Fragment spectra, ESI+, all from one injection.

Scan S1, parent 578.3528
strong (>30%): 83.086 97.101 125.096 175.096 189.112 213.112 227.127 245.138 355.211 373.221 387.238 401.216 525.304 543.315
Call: Ion formula probably C28H52NO11+. Retention 4.9 min.
Assigned peaks: 543.315 C28H47O10+ (H2O + NH3 lost); 525.304 C28H45O9+ (2 H2O + NH3 lost); 401.216 C20H33O8+; 387.238 C20H35O7+; 373.221 C19H33O7+; 355.211 C19H31O6+; 245.138 C12H21O5+; 227.127 C12H19O4+; 213.112 C11H17O4+; 189.112 C9H17O4+; 175.096 C8H15O4+; 97.101 C7H13+; 83.086 C6H11+

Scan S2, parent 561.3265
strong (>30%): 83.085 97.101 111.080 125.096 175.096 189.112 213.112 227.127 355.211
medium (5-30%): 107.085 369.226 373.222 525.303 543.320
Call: Ion formula probably C28H49O11+. Retention 4.9 min.
Assigned peaks: 525.303 C28H45O9+ (2 H2O lost); 373.222 C19H33O7+; 369.226 C20H33O6+; 355.211 C19H31O6+; 227.127 C12H19O4+; 213.112 C11H17O4+; 189.112 C9H17O4+; 175.096 C8H15O4+; 111.080 C7H11O+; 107.085 C8H11+; 97.101 C7H13+; 83.085 C6H11+

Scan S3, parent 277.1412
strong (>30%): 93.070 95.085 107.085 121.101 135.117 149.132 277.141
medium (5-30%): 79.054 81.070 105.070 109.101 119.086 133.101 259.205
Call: Likely formula C14H22O4 ([M+Na]+, ion C14H22NaO4+). This scan alone may not settle the call. Confidence 0.92. Retention 5.0 min.
Assigned peaks: 277.141 C14H22NaO4+ (precursor); 149.132 C11H17+; 135.117 C10H15+; 133.101 C10H13+; 119.086 C9H11+; 109.101 C8H13+; 107.085 C8H11+; 105.070 C8H9+; 95.085 C7H11+; 93.070 C7H9+; 81.070 C6H9+; 79.054 C6H7+

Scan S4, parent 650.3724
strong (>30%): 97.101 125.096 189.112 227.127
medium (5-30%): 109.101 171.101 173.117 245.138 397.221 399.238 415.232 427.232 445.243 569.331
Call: Ion formula probably C31H56NO13+. Retention 5.0 min.
Assigned peaks: 569.331 C30H49O10+ (CH7NO3 lost); 445.243 C22H37O9+; 427.232 C22H35O8+; 415.232 C21H35O8+; 399.238 C21H35O7+; 397.221 C21H33O7+; 245.138 C12H21O5+; 227.127 C12H19O4+; 189.112 C9H17O4+; 173.117 C9H17O3+; 171.101 C9H15O3+; 109.101 C8H13+; 97.101 C7H13+

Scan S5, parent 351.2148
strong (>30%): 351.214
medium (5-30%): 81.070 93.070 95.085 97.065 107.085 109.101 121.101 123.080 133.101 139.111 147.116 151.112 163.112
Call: Ion formula probably C18H32NaO5+. Confidence 0.58. Retention 5.0 min.
Assigned peaks: 351.214 C18H32NaO5+ (precursor); 163.112 C11H15O+; 151.112 C10H15O+; 147.116 C11H15+; 139.111 C9H15O+; 133.101 C10H13+; 123.080 C8H11O+; 109.101 C8H13+; 107.085 C8H11+; 97.065 C6H9O+; 95.085 C7H11+; 93.070 C7H9+; 81.070 C6H9+

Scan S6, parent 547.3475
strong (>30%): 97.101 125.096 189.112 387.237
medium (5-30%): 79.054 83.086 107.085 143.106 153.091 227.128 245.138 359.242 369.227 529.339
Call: Likely formula C28H50O10 ([M+H]+, ion C28H51O10+). Confidence 0.84. Retention 5.0 min.
Assigned peaks: 529.339 C28H49O9+ (H2O lost); 387.237 C20H35O7+; 369.227 C20H33O6+; 359.242 C19H35O6+; 245.138 C12H21O5+; 227.128 C12H19O4+; 189.112 C9H17O4+; 153.091 C9H13O2+; 143.106 C8H15O2+; 107.085 C8H11+; 97.101 C7H13+; 83.086 C6H11+; 79.054 C6H7+

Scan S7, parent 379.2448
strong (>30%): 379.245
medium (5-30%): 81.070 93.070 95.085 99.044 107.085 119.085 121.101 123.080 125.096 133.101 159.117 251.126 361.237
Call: Likely formula C22H34O5 ([M+H]+, ion C22H35O5+). Confidence 0.81. Retention 5.0 min.
Assigned peaks: 379.245 C22H35O5+ (precursor); 361.237 C22H33O4+ (H2O lost); 159.117 C12H15+; 133.101 C10H13+; 123.080 C8H11O+; 119.085 C9H11+; 107.085 C8H11+; 99.044 C5H7O2+; 95.085 C7H11+; 93.070 C7H9+; 81.070 C6H9+

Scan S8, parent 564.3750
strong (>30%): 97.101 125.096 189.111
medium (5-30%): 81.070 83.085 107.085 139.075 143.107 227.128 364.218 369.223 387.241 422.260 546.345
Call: Ion formula probably C28H54NO10+. Confidence 0.51. Retention 5.0 min.
Assigned peaks: 227.128 C12H19O4+; 189.111 C9H17O4+; 143.107 C8H15O2+; 139.075 C8H11O2+; 107.085 C8H11+; 97.101 C7H13+; 83.085 C6H11+; 81.070 C6H9+

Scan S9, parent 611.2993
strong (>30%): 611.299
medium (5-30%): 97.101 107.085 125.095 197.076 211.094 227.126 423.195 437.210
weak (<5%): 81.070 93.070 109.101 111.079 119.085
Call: Ion formula probably C29H48NaO12+. Retention 5.1 min.
Assigned peaks: 611.299 C29H48NaO12+ (precursor); 227.126 C10H20NaO4+; 211.094 C9H16NaO4+; 119.085 C9H11+; 111.079 C7H11O+; 109.101 C8H13+; 107.085 C8H11+; 97.101 C7H13+; 93.070 C7H9+; 81.070 C6H9+

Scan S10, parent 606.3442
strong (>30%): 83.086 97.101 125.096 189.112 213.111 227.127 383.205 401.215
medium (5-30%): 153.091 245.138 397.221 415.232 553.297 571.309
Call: Ion formula probably C29H52NO12+. Retention 5.1 min.
Assigned peaks: 571.309 C29H47O11+ (H2O + NH3 lost); 415.232 C21H35O8+; 401.215 C20H33O8+; 397.221 C21H33O7+; 383.205 C20H31O7+; 245.138 C12H21O5+; 227.127 C12H19O4+; 213.111 C11H17O4+; 189.112 C9H17O4+; 153.091 C9H13O2+; 97.101 C7H13+; 83.086 C6H11+

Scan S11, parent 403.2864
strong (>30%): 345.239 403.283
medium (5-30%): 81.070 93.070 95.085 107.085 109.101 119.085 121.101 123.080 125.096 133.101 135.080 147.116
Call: Fragments with one fitting formula: 147.116 C11H15+, 133.101 C10H13+, 119.085 C9H11+, 109.101 C8H13+, 107.085 C8H11+, 95.085 C7H11+, 93.070 C7H9+, 81.070 C6H9+. Retention 5.1 min.

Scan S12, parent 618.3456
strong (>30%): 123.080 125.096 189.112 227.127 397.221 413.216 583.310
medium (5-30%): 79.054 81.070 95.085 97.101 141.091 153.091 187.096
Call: Ranked ion formulas (unconfirmed): C30H52NO12+ (score 0.17, explains 100%). Neutral losses: H2O + NH3 to 583.310. Fragments with one fitting formula: 97.101 C7H13+, 95.085 C7H11+, 81.070 C6H9+, 79.054 C6H7+. Retention 5.1 min.

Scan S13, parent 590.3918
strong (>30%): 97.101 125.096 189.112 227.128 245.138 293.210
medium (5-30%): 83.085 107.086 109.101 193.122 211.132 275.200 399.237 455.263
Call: Ranked ion formulas (unconfirmed): C30H56NO10+ (score 0.20, explains 92%). Fragments with one fitting formula: 109.101 C8H13+, 107.086 C8H11+, 97.101 C7H13+, 83.085 C6H11+. Retention 5.1 min.

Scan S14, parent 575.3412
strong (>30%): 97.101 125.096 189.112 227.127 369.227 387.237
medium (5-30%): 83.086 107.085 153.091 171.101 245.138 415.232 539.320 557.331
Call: Ion formula probably C29H51O11+. Retention 5.1 min.
Assigned peaks: 557.331 C29H49O10+ (H2O lost); 539.320 C29H47O9+ (2 H2O lost); 415.232 C21H35O8+; 387.237 C20H35O7+; 369.227 C20H33O6+; 245.138 C12H21O5+; 227.127 C12H19O4+; 189.112 C9H17O4+; 171.101 C9H15O3+; 153.091 C9H13O2+; 107.085 C8H11+; 97.101 C7H13+; 83.086 C6H11+

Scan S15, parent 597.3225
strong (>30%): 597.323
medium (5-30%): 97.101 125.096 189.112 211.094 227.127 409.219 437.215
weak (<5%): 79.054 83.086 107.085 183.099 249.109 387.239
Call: Ion formula probably C29H50NaO11+. Retention 5.1 min.
Assigned peaks: 597.323 C29H50NaO11+ (precursor); 437.215 C21H34NaO8+; 409.219 C20H34NaO7+; 387.239 C20H35O7+; 249.109 C12H18NaO4+; 227.127 C12H19O4+; 211.094 C9H16NaO4+; 189.112 C9H17O4+; 183.099 C8H16NaO3+; 107.085 C8H11+; 97.101 C7H13+; 83.086 C6H11+; 79.054 C6H7+

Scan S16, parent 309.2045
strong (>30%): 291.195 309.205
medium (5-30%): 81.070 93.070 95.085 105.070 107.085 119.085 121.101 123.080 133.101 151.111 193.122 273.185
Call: Tentatively the lipid FA 18:4;O2 (C18H28O4, [M+H]+). Confidence 0.56. Retention 5.1 min.
Assigned peaks: 309.205 C18H29O4+ (precursor); 291.195 C18H27O3+ (H2O lost); 273.185 C18H25O2+ (2 H2O lost); 193.122 C12H17O2+; 151.111 C10H15O+; 133.101 C10H13+; 123.080 C8H11O+; 119.085 C9H11+; 107.085 C8H11+; 105.070 C8H9+; 95.085 C7H11+; 93.070 C7H9+; 81.070 C6H9+

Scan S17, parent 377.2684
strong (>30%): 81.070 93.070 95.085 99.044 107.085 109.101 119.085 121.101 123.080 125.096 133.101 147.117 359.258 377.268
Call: Ion formula probably C23H37O4+. This scan alone may not settle the call. Confidence 0.78. Retention 5.2 min.
Assigned peaks: 377.268 C23H37O4+ (precursor); 359.258 C23H35O3+ (H2O lost); 147.117 C11H15+; 133.101 C10H13+; 123.080 C8H11O+; 119.085 C9H11+; 109.101 C8H13+; 107.085 C8H11+; 99.044 C5H7O2+; 95.085 C7H11+; 93.070 C7H9+; 81.070 C6H9+

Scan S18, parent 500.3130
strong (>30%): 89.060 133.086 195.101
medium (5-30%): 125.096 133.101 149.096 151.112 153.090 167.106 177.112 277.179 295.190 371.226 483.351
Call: Ion formula probably C26H47NO6P+. This ion alone may not settle the call. Confidence 0.74. Retention 5.2 min.
Assigned peaks: 277.179 C17H25O3+; 195.101 C11H15O3+; 167.106 C10H15O2+; 153.090 C9H13O2+; 151.112 C10H15O+; 149.096 C10H13O+; 133.101 C10H13+

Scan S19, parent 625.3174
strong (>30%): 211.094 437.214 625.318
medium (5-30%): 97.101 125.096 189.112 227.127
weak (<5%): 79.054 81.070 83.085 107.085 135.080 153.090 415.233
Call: Ion formula probably C30H50NaO12+. Retention 5.2 min.
Assigned peaks: 625.318 C30H50NaO12+ (precursor); 437.214 C21H34NaO8+; 415.233 C21H35O8+; 227.127 C12H19O4+; 211.094 C9H16NaO4+; 189.112 C9H17O4+; 153.090 C9H13O2+; 107.085 C8H11+; 97.101 C7H13+; 83.085 C6H11+; 81.070 C6H9+; 79.054 C6H7+

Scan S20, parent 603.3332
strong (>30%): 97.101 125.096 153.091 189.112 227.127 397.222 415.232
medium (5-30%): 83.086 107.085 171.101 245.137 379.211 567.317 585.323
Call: Ion formula probably C30H51O12+. Retention 5.2 min.
Assigned peaks: 585.323 C30H49O11+ (H2O lost); 567.317 C30H47O10+ (2 H2O lost); 415.232 C21H35O8+; 397.222 C21H33O7+; 379.211 C21H31O6+; 245.137 C12H21O5+; 227.127 C12H19O4+; 189.112 C9H17O4+; 171.101 C9H15O3+; 153.091 C9H13O2+; 107.085 C8H11+; 97.101 C7H13+; 83.086 C6H11+

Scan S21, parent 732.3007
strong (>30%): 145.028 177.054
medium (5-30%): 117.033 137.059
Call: [M+NH4]+ of C40H42O12; best candidate, uncertain: COc1cc(C=CC(=O)OCC(Cc2ccc(O)c(OC)c2)C(COC(=O)C=Cc2ccc(O)c(OC)c2)Cc2ccc(O)c(OC)c2)ccc1O. Class: Dibenzylbutane lignans. Confidence 0.65. Retention 5.3 min.
Ranked candidates for C40H42O12 [M+NH4]+: COc1cc(C=CC(=O)OCC(Cc2ccc(O)c(OC)c2)C(COC(=O)C=Cc2ccc(O)c(OC)c2)Cc2ccc(O)c(OC)c2)ccc1O (0.65); COc1ccc(C=CC(=O)OCC(Cc2ccc(O)c(OC)c2)C(COC(=O)C=Cc2ccc(O)c(OC)c2)Cc2ccc(O)c(OC)c2)cc1O (0.07); other (0.28)
Assigned peaks: 177.054 C10H9O3+; 145.028 C9H5O2+; 137.059 C8H9O2+; 117.033 C8H5O+

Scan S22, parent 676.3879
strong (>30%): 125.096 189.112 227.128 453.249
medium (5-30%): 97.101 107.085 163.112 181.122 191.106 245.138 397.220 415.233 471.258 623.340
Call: Ranked ion formulas (unconfirmed): C33H58NO13+ (score 0.25, explains 93%). Fragments with one fitting formula: 163.112 C11H15O+, 107.085 C8H11+, 97.101 C7H13+. Retention 5.3 min.

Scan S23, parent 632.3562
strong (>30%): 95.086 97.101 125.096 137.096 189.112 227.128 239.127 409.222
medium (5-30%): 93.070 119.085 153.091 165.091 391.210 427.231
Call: Ranked ion formulas (unconfirmed): C38H50NO7+ (score 0.30, explains 92%). Fragments with one fitting formula: 137.096 C9H13O+, 119.085 C9H11+, 97.101 C7H13+, 95.086 C7H11+, 93.070 C7H9+. Retention 5.3 min.

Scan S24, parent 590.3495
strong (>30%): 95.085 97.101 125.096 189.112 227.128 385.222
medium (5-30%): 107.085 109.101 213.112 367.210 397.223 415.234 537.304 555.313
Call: Neutral losses: H2O + NH3 to 555.313. Fragments with one fitting formula: 109.101 C8H13+, 107.085 C8H11+, 97.101 C7H13+, 95.085 C7H11+. Retention 5.3 min.

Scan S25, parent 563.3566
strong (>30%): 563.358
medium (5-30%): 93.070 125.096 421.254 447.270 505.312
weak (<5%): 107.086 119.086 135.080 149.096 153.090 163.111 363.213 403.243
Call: Ion formula probably C32H51O8+. This scan alone may not settle the call. Retention 5.4 min.

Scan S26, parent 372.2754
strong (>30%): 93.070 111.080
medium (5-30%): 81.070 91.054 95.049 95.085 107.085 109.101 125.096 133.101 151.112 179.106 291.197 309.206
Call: Ion formula probably C20H38NO5+. This scan alone may not settle the call. Confidence 0.73. Retention 5.4 min.
Assigned peaks: 309.206 C18H29O4+ (C2H9NO lost); 179.106 C11H15O2+; 151.112 C10H15O+; 133.101 C10H13+; 111.080 C7H11O+; 109.101 C8H13+; 107.085 C8H11+; 95.085 C7H11+; 95.049 C6H7O+; 93.070 C7H9+; 91.054 C7H7+; 81.070 C6H9+

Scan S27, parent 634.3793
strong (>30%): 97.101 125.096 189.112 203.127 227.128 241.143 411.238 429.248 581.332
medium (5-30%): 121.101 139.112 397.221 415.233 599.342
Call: Ion formula probably C31H56NO12+. Retention 5.4 min.
Assigned peaks: 599.342 C31H51O11+ (H2O + NH3 lost); 581.332 C31H49O10+ (2 H2O + NH3 lost); 429.248 C22H37O8+; 415.233 C21H35O8+; 411.238 C22H35O7+; 397.221 C21H33O7+; 241.143 C13H21O4+; 227.128 C12H19O4+; 203.127 C10H19O4+; 189.112 C9H17O4+; 139.112 C9H15O+; 97.101 C7H13+

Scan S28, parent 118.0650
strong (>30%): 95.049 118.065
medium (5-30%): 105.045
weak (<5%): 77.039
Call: Ion formula probably C8H8N+. Retention 5.4 min.

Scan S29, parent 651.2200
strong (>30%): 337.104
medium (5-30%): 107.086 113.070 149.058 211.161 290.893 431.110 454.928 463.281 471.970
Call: Ion formula probably C36H36NaO10+. Confidence 0.72. Retention 5.4 min.
Assigned peaks: 337.104 C18H18NaO5+; 149.058 C7H10NaO2+; 107.086 C8H11+

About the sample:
Species named by the depositors: Homo sapiens
Instrument: Q Exactive
Extract: ethanol
Setting: house
Material: surface swab
Title: Homechem LCMS data
Tags: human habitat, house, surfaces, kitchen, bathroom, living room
